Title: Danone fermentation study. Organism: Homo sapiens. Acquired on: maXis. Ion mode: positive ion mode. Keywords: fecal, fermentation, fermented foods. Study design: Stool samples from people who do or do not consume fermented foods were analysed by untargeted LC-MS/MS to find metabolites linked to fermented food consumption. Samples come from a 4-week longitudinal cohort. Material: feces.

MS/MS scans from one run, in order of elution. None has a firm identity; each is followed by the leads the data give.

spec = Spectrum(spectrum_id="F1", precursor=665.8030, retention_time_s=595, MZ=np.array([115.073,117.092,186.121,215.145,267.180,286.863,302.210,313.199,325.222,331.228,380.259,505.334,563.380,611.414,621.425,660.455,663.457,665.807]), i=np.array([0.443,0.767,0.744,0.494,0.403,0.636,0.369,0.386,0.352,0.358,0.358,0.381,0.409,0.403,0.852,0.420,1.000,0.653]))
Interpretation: Likely inorganic or metal-containing ion. A better scan would help confirm this. Estimated probability 0.77.

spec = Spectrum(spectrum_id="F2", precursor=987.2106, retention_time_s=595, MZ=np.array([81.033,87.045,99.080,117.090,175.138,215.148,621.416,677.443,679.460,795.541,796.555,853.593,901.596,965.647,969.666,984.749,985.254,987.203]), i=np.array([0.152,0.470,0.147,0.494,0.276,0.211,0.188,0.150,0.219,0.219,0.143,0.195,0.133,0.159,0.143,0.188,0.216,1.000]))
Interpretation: Small ions: 87.045 C4H7O2+, 81.033 C5H5O+. No formula scored well. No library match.

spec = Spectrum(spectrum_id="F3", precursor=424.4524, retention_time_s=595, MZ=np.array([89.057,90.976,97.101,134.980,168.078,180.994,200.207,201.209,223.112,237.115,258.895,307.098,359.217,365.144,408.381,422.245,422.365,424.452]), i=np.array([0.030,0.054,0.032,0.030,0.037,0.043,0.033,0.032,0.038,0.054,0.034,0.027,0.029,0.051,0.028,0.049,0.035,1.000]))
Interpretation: Ion formula probably C28H58NO+. A better scan would help confirm this.

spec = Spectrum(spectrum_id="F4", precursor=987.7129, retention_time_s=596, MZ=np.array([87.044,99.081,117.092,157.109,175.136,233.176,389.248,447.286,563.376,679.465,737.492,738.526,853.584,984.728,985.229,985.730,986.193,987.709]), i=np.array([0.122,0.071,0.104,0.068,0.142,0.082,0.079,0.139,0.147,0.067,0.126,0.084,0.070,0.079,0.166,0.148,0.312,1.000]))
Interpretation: Small ions: 99.081 C6H11O+, 87.044 C4H7O2+. No formula scored well. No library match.

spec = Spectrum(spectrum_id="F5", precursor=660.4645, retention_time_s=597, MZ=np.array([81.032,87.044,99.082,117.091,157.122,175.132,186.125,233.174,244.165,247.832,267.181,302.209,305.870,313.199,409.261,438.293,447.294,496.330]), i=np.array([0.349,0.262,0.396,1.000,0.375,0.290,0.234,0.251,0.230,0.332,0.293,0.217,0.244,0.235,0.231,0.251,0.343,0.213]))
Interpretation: Small ions: 157.122 C9H17O2+, 117.091 C6H13O2+, 87.044 C4H7O2+. No formula scored well. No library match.

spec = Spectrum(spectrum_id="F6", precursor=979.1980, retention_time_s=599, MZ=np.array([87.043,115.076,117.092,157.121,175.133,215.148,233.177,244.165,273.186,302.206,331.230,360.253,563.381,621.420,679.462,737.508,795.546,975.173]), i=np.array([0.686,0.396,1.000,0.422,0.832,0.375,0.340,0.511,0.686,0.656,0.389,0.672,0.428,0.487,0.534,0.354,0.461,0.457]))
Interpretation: Small ions: 115.076 C6H11O2+. No formula scored well. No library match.

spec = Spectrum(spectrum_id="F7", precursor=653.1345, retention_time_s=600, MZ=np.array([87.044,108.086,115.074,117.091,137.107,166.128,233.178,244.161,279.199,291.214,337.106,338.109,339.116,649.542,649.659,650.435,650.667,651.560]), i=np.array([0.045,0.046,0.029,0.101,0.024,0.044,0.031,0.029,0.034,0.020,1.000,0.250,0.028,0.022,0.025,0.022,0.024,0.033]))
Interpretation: Small ions: 117.091 C6H13O2+. Formula candidates: C20H33N2O20S+, score 0.13. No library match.

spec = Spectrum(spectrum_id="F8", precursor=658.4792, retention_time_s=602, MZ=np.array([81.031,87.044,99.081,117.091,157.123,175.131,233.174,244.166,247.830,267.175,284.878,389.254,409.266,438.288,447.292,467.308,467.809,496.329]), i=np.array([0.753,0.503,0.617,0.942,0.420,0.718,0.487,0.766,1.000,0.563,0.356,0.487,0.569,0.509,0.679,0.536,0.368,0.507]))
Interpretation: Small ions: 117.091 C6H13O2+, 99.081 C6H11O+, 87.044 C4H7O2+. No formula scored well. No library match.

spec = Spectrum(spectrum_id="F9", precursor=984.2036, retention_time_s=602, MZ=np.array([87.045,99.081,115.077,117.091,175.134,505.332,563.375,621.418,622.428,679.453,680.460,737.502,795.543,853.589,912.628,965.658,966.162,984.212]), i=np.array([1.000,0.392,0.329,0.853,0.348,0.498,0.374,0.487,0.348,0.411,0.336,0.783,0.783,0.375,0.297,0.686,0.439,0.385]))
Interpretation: Small ions: 117.091 C6H13O2+, 99.081 C6H11O+, 87.045 C4H7O2+. No formula scored well. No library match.

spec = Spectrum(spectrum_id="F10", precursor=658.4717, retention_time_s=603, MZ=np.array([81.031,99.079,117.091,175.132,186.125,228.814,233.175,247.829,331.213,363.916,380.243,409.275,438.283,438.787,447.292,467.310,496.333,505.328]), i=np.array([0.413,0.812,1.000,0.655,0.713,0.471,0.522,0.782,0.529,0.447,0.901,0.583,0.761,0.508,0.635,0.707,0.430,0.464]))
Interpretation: Small ions: 117.091 C6H13O2+. No formula scored well. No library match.

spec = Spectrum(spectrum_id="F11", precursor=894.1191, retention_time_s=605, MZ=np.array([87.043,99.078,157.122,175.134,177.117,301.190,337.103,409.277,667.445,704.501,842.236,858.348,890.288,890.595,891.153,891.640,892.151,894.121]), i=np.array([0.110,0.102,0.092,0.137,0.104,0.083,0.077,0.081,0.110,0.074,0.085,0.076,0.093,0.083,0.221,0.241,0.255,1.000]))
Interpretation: Small ions: 157.122 C9H17O2+, 87.043 C4H7O2+. No formula scored well. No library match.

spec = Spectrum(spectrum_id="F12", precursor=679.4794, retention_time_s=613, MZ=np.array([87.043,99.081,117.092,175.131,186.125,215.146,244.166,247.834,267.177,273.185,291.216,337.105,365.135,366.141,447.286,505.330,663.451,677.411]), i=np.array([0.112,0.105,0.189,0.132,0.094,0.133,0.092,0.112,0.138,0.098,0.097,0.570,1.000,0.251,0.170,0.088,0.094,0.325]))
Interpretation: Small ions: 117.092 C6H13O2+, 99.081 C6H11O+. No formula scored well. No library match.

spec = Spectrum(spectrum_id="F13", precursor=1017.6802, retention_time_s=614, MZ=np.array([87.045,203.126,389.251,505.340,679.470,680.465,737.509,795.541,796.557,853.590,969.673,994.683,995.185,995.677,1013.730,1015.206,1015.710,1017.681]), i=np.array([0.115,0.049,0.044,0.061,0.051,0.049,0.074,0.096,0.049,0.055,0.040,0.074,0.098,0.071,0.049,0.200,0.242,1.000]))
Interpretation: No formula scored well. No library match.

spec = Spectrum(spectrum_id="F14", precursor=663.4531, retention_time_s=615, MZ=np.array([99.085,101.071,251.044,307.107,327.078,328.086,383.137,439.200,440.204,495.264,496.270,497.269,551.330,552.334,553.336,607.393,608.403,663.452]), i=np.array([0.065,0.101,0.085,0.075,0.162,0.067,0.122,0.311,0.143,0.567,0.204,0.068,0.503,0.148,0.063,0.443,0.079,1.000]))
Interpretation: Likely Tris(2,4-di-tert-butylphenyl)phosphate, CC(C)(C)c1ccc(OP(=O)(Oc2ccc(C(C)(C)C)cc2C(C)(C)C)Oc2ccc(C(C)(C)C)cc2C(C)(C)C)c(C(C)(C)C)c1 (C42H63O4P, [M+H]+).

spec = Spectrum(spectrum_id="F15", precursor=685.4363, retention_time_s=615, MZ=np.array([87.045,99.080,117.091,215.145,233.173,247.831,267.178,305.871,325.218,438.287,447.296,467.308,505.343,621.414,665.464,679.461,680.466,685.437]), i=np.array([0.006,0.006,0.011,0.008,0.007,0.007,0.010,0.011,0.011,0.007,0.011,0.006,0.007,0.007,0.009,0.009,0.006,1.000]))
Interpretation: Ion formula probably C42H63NaO4P+. Another ion of the same compound would help confirm this.

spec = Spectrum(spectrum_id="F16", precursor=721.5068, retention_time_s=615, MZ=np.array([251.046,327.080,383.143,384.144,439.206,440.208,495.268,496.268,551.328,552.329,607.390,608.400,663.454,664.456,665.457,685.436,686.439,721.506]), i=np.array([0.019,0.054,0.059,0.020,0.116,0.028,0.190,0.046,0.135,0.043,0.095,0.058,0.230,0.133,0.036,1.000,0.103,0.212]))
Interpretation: Ion formula probably C44H70N2O4P+. Another ion of the same compound would help confirm this. Much of the strong signal is not assigned to this ion.

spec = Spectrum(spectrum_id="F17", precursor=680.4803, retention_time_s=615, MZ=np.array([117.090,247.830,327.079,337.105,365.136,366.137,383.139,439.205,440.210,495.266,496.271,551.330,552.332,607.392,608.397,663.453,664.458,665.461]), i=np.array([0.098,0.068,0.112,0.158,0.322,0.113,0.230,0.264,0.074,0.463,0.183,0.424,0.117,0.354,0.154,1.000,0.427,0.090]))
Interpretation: Likely Tris(2,4-di-tert-butylphenyl)phosphate, CC(C)(C)c1ccc(OP(=O)(Oc2ccc(C(C)(C)C)cc2C(C)(C)C)Oc2ccc(C(C)(C)C)cc2C(C)(C)C)c(C(C)(C)C)c1 (C42H63O4P, [M+NH4]+). Class: Organic phosphoric acids and derivatives. Estimated probability 0.78.
Ranked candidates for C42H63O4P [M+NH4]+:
Tris(2,4-di-tert-butylphenyl)phosphate, CC(C)(C)c1ccc(OP(=O)(Oc2ccc(C(C)(C)C)cc2C(C)(C)C)Oc2ccc(C(C)(C)C)cc2C(C)(C)C)c(C(C)(C)C)c1 0.78
something else 0.22
Peaks:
663.453 = C42H64O4P+ (loss of NH3)
607.392 = C38H56O4P+ (loss of C4H11N)
551.330 = C34H48O4P+ (loss of C8H19N)
495.266 = C30H40O4P+ (loss of C12H27N)
439.205 = C26H32O4P+

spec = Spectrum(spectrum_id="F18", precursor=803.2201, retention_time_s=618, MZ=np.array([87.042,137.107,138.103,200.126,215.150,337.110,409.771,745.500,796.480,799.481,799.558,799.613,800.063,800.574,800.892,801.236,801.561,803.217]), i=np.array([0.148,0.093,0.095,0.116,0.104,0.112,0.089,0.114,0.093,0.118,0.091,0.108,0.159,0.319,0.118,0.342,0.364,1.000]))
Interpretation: Small ions: 137.107 C8H13N2+. No formula scored well. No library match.

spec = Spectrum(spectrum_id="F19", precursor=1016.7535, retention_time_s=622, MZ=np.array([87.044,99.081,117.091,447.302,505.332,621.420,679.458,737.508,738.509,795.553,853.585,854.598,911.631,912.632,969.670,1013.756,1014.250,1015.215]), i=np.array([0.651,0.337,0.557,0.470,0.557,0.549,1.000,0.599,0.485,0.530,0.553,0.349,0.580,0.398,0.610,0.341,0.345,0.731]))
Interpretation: Small ions: 117.091 C6H13O2+, 99.081 C6H11O+, 87.044 C4H7O2+. No formula scored well. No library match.

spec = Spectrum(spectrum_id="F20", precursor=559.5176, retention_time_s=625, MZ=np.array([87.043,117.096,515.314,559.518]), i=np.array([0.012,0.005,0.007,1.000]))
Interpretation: Composition C34H68N2NaO2+; not identified further. Another ion of the same compound would help confirm this.

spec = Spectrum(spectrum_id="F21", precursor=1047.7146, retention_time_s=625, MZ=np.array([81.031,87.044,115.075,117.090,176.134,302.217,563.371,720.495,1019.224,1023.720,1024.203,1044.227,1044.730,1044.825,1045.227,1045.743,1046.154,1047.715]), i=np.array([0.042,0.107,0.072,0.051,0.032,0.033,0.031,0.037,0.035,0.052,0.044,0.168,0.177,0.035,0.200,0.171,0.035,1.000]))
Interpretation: Small ions: 115.075 C6H11O2+, 87.044 C4H7O2+. No formula scored well. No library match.

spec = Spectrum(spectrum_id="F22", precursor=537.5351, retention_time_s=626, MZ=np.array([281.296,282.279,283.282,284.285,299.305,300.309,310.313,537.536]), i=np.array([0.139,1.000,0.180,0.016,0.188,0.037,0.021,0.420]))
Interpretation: Tentatively N-[2-(hexadecanoylamino)ethyl]hexadecanamide, CCCCCCCCCCCCCCCC(=O)NCCNC(=O)CCCCCCCCCCCCCCC or a related isomer (C34H68N2O2, [M+H]+). Class: Fatty Acyls. Estimated probability 0.68.
Ranked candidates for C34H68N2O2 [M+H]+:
N-[2-(hexadecanoylamino)ethyl]hexadecanamide, CCCCCCCCCCCCCCCC(=O)NCCNC(=O)CCCCCCCCCCCCCCC 0.68
something else 0.32
Peaks:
537.536 = C34H69N2O2+ (precursor)
299.305 = C18H39N2O+
282.279 = C18H36NO+
281.296 = C18H37N2+

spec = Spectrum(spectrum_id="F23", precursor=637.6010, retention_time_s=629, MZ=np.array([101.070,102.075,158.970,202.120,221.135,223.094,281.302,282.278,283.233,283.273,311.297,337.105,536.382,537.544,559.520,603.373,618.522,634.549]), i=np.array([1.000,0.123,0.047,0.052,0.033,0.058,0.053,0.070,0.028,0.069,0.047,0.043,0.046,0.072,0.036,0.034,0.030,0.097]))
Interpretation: Likely inorganic or metal-containing ion. A better scan would help confirm this. Estimated probability 0.78.

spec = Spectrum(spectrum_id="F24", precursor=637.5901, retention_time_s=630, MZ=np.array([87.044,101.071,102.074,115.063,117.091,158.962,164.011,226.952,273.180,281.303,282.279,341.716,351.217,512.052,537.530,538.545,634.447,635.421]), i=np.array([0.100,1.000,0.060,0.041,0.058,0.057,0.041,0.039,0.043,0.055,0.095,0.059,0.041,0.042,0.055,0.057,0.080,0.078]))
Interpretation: Small ions: 117.091 C6H13O2+, 101.071 C4H9N2O+, 87.044 C4H7O2+. Formula candidates: C39H77N2O4+, score 0.12. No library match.

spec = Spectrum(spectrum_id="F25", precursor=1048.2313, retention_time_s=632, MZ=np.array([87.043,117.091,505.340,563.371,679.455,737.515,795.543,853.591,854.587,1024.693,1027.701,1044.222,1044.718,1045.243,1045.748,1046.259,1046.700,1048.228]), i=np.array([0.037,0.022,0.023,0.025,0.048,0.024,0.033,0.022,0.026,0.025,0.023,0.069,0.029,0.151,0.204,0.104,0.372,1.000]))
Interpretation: Small ions: 117.091 C6H13O2+, 87.043 C4H7O2+. No formula scored well. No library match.
